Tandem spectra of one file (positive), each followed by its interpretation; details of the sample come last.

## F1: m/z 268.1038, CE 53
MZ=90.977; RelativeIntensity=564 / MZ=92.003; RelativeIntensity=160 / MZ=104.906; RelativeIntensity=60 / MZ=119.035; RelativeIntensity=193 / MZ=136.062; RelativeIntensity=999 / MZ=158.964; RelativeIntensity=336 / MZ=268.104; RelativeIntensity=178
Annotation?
Tentatively Adenosine, Nc1ncnc2c1ncn2C1OC(CO)C(O)C1O or a related isomer (C10H13N5O4, [M+H]+). RT 11.4 min.
Chance of each structure for C10H13N5O4 [M+H]+: Adenosine, Nc1ncnc2c1ncn2C1OC(CO)C(O)C1O (0.29); 2-(hydroxymethyl)-5-(2-imino-1H-purin-9-yl)oxolane-3,4-diol, N=c1nc2c(c[nH]1)ncn2C1OC(CO)C(O)C1O (0.05); something else (0.66)
Peaks: 268.104: C10H14N5O4+ (precursor); 136.062: C5H6N5+; 119.035: C5H3N4+

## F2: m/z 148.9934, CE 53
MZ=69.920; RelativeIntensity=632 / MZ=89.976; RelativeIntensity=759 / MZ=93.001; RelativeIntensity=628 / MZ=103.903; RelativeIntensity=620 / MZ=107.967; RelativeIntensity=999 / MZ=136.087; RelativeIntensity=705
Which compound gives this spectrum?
Likely inorganic or metal-containing ion. RT 11.5 min.

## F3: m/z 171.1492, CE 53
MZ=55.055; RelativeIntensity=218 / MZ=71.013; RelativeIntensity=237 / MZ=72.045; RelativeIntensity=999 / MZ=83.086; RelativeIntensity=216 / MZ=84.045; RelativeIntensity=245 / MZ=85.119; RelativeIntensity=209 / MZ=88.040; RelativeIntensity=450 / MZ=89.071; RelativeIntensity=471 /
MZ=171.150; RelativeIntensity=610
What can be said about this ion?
Tentatively 3-Cyclohexyl-1,1-dimethylurea, CN(C)C(=O)NC1CCCCC1 (C9H18N2O, [M+H]+). RT 11.6 min.
Chance of each structure for C9H18N2O [M+H]+: 3-Cyclohexyl-1,1-dimethylurea, CN(C)C(=O)NC1CCCCC1 (0.57); N,N,4,4,6-pentamethyl-5,6-dihydro-1,3-oxazin-2-amine, CC1CC(C)(C)N=C(N(C)C)O1 (0.10); something else (0.33)
Peaks: 171.150: C9H19N2O+ (precursor); 89.071: C3H9N2O+ (C6H10 lost); 84.045: C4H6NO+ (C5H13N lost); 83.086: C6H11+ (C3H8N2O lost); 72.045: C3H6NO+ (C6H13N lost); 55.055: C4H7+

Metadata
Instrument: Thermo Q Exactive Orbitrap
Sample metadata: run type: blank
Title: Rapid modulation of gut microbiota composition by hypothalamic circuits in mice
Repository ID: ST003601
